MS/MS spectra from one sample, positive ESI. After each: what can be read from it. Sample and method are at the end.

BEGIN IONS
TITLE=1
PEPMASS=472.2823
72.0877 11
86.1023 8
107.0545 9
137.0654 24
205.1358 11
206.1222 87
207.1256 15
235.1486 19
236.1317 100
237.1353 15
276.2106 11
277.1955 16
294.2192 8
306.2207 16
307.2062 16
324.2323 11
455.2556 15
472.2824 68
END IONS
Best ion formula, uncertain: C26H38N3O5+. Retention 3.5 min.
Peak assignments: m/z 205.1358 C12H17N2O+; m/z 235.1486 C18H19+; m/z 277.1955 C21H25+; m/z 294.2192 C16H28N3O2+; m/z 455.2556 C26H35N2O5+ (NH3 lost); m/z 472.2824 C26H38N3O5+ precursor
Possible structures for C26H37N3O5 [M+H]+ (probability): COc1cc(CCC(=O)NCCCN(CCCCN)C(=O)CCc2ccc(O)cc2)ccc1O (in silico): 7%; COc1cc(CCC(=O)NCCCCNCCCNC(=O)CCc2ccc(O)cc2)ccc1O (in silico): 3%; other: 90%

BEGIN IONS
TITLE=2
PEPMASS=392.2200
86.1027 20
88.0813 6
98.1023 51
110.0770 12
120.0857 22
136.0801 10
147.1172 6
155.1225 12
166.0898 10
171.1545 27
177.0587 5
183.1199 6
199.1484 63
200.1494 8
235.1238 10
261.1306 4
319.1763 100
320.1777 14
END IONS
Best ion formula, uncertain: C20H30N3O5+. A better scan would help confirm this. Retention 3.5 min.

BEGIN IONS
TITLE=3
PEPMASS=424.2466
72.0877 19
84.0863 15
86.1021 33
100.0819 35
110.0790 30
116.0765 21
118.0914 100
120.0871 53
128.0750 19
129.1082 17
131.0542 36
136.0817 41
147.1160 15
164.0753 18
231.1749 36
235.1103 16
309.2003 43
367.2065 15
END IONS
The ion is C21H34N3O6+. A better scan would help confirm this. Some main peaks are unassigned, so the spectrum may be mixed. Retention 3.5 min.

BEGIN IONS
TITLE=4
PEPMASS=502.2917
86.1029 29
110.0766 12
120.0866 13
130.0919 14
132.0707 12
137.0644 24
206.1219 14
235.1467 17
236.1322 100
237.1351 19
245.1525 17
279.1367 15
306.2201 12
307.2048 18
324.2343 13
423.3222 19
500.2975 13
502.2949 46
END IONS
Best ion formula, uncertain: C27H40N3O6+. A better scan would help confirm this. Retention 3.5 min.
Peak assignments: m/z 235.1467 C13H19N2O2+; m/z 245.1525 C11H21N2O4+; m/z 279.1367 C14H19N2O4+; m/z 306.2201 C17H28N3O2+; m/z 324.2343 C22H30NO+; m/z 502.2949 C27H40N3O6+ precursor

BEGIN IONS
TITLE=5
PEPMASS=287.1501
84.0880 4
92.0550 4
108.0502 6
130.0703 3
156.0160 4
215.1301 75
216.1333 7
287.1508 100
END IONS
C12H24NaO6+; most likely C12H24O6 as [M+Na]+. No structure assigned. Likely class: Carboxylic acids and derivatives. A better scan would help confirm this. Retention 3.5 min.
Peak assignments: m/z 215.1301 C11H19O4+ (CH5NaO2 lost); m/z 287.1508 C12H24NaO6+ precursor
Possible structures for C12H24O6 [M+Na]+ (probability): 3-[2-[2-(2-propoxyethoxy)ethoxy]ethoxy]propanoic acid, CCCOCCOCCOCCOCCC(=O)O: 39%; other: 61%

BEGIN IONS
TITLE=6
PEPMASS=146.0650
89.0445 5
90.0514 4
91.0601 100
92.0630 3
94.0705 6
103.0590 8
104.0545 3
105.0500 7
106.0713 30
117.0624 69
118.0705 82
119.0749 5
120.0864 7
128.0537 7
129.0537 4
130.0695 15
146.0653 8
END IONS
C6H12NOS+; most likely C6H11NOS as [M+H]+. No structure assigned. A better scan would help confirm this. Retention 3.5 min.
Peak assignments: m/z 103.0590 C5H11S+ (HNCO lost); m/z 118.0705 C5H12NS+ (CO lost); m/z 128.0537 C6H10NS+ (H2O lost); m/z 146.0653 C6H12NOS+ precursor

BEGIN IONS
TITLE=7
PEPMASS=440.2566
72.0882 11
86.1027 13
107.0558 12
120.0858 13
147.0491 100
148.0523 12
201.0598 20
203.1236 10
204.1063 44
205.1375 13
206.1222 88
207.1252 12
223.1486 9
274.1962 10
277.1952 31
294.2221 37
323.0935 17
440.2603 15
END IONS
The ion is C25H34N3O4+. A better scan would help confirm this. Some main peaks are unassigned, so the spectrum may be mixed. Retention 3.5 min.

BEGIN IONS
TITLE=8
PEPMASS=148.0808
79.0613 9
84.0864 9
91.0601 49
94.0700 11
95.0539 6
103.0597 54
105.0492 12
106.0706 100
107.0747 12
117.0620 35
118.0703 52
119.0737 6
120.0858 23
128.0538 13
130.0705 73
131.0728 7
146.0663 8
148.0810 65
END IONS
Best ion formula, uncertain: C6H14NOS+. A better scan would help confirm this. Retention 3.6 min.
Peak assignments: m/z 103.0597 C5H11S+ (CH3NO lost); m/z 106.0706 C4H12NS+ (C2H2O lost); m/z 118.0703 C5H12NS+ (CH2O lost); m/z 120.0858 C5H14NS+ (CO lost); m/z 130.0705 C6H12NS+ (H2O lost); m/z 148.0810 C6H14NOS+ precursor

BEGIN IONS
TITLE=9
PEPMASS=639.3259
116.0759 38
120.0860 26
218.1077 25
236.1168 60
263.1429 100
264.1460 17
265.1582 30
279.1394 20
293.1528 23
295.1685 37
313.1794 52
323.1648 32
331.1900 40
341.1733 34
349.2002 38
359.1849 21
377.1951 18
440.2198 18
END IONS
Best ion formula, uncertain: C30H47N4O11+. Retention 3.6 min.
Peak assignments: m/z 279.1394 C19H19O2+; m/z 341.1733 C16H25N2O6+
Possible structures for C30H46N4O11 [M+H]+ (probability): CC(C)CC(NC(=O)C(NCC(=O)C(O)C(O)C(O)CO)C(C)O)C(=O)NC(Cc1ccccc1)C(=O)N1CCCC1C(=O)O (in silico): 14%; other: 86%

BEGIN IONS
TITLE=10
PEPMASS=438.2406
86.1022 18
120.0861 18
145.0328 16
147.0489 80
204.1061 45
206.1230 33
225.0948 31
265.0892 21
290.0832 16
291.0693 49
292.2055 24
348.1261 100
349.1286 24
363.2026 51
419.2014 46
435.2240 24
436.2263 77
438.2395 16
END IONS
Best ion formula, uncertain: C25H32N3O4+. Some main peaks are unassigned, so the spectrum may be mixed. Retention 3.6 min.

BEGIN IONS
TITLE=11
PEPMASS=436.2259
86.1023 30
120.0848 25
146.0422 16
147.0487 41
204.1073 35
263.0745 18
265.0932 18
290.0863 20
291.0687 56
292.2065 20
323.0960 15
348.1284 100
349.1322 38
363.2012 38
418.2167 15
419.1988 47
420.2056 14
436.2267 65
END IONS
C25H30N3O4+; most likely C25H29N3O4 as [M+H]+. No structure assigned. Retention 3.6 min.

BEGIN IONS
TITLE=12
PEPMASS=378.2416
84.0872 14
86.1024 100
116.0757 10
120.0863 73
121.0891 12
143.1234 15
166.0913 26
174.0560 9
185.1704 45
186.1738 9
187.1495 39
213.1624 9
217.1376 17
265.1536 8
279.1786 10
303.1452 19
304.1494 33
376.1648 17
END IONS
Best ion formula, uncertain: C20H32N3O4+. Some main peaks are unassigned, so the spectrum may be mixed. Retention 3.6 min.

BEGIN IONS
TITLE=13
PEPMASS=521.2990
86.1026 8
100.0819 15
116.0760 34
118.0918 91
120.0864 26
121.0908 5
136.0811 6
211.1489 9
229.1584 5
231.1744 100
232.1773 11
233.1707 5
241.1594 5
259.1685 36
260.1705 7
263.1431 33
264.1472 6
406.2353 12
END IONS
Best ion formula, uncertain: C26H41N4O7+. Retention 3.7 min.
Peak assignments: m/z 211.1489 C16H19+; m/z 241.1594 C17H21O+; m/z 406.2353 C21H32N3O5+

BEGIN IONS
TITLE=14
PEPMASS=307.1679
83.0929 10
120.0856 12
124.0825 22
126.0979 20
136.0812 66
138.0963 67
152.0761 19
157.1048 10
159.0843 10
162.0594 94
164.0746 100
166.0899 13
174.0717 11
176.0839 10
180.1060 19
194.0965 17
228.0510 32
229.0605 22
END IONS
The ion is C16H23N2O4+. A better scan would help confirm this. Some main peaks are unassigned, so the spectrum may be mixed. Retention 3.7 min.

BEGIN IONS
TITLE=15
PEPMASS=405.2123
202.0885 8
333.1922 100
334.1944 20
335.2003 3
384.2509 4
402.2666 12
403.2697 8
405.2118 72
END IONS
C17H34NaO9+; most likely C17H34O9 as [M+Na]+. No structure assigned. Retention 3.7 min.
Possible structures for C17H34O9 [M+Na]+ (probability): CCOCCOCCOCCOCCOCCOCCOCCC(=O)O: 24%; other: 76%

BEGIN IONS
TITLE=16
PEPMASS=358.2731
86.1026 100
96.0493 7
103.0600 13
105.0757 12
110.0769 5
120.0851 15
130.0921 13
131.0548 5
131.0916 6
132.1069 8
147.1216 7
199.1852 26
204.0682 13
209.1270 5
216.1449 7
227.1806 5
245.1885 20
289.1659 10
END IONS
Best ion formula, uncertain: C18H36N3O4+. Some main peaks are unassigned, so the spectrum may be mixed. Retention 3.7 min.

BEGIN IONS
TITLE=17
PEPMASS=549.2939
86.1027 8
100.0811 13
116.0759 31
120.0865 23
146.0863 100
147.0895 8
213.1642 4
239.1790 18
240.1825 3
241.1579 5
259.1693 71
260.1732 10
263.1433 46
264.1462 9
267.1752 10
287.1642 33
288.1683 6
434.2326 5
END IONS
Best ion formula, uncertain: C27H41N4O8+. Retention 3.7 min.

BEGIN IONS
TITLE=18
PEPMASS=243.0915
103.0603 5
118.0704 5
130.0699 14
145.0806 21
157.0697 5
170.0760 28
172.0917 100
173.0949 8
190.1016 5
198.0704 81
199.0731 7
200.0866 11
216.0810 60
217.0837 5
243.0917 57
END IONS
Likely lumichrome, Cc1cc2nc3[nH]c(=O)[nH]c(=O)c3nc2cc1C (C12H10N4O2, [M+H]+). Some main peaks are unassigned, so the spectrum may be mixed. Retention 3.8 min.

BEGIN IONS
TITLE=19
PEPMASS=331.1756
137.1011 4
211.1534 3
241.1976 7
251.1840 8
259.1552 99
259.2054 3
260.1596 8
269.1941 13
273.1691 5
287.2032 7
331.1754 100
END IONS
Formula candidates: C20H27O2S+, score 0.28. Retention 3.8 min.

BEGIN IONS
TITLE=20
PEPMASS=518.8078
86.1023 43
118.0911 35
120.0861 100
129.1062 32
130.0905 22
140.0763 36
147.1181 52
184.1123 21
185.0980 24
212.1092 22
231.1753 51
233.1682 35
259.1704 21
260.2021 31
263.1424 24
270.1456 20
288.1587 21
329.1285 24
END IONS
Small ions: 147.1181 C11H15+. Retention 3.8 min.

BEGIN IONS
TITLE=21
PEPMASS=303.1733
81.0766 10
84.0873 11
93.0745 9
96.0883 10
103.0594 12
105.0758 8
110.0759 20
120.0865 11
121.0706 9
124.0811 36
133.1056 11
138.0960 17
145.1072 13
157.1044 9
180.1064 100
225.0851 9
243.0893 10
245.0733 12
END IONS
Best ion formula, uncertain: C17H23N2O3+. A better scan would help confirm this. Some main peaks are unassigned, so the spectrum may be mixed. Retention 3.8 min.

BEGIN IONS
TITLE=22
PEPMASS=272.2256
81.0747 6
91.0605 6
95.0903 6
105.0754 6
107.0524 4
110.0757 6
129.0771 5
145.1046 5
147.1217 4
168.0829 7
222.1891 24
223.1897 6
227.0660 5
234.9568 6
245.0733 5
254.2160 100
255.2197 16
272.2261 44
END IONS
Best ion formula, uncertain: C15H30NO3+. A better scan would help confirm this. Retention 3.8 min.

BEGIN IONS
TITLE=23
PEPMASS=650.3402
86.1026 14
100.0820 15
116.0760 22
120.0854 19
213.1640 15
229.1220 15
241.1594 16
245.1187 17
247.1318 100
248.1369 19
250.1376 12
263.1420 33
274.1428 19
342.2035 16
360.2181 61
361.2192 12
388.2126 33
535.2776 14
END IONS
C31H48N5O10+; most likely C31H47N5O10 as [M+H]+. No structure assigned. Retention 3.8 min.
Peak assignments: m/z 213.1640 C16H21+; m/z 241.1594 C17H21O+; m/z 245.1187 C15H17O3+; m/z 247.1318 C10H19N2O5+; m/z 263.1420 C14H19N2O3+; m/z 535.2776 C26H39N4O8+

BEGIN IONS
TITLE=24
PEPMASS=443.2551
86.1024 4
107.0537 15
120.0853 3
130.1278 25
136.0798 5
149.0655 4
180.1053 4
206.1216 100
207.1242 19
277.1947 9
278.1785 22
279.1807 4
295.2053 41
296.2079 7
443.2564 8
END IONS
Best ion formula, uncertain: C25H35N2O5+. A better scan would help confirm this. Some main peaks are unassigned, so the spectrum may be mixed. Retention 3.9 min.

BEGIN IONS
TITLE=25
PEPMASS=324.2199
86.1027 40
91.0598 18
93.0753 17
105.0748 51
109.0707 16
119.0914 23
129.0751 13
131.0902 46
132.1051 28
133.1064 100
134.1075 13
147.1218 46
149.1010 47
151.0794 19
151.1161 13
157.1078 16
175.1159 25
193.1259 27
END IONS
Best ion formula, uncertain: C18H30NO4+. Some main peaks are unassigned, so the spectrum may be mixed. Retention 3.9 min.

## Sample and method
Sample origin: Mus musculus
Acquired on: impact
Sample metadata: infection phase: post; health: Chagas disease (infected); extract: 50% methanol; treatment: Trypanosoma cruzi infection (CL+Luc); time: day 17 post-infection; method: LC-MS C18 positive ESI, maXis Impact; material: feces; latitude and longitude as deposited: 32.84 N, 117.26 W
Keywords: Chagas, fecal, Trypanosoma cruzi
MassIVE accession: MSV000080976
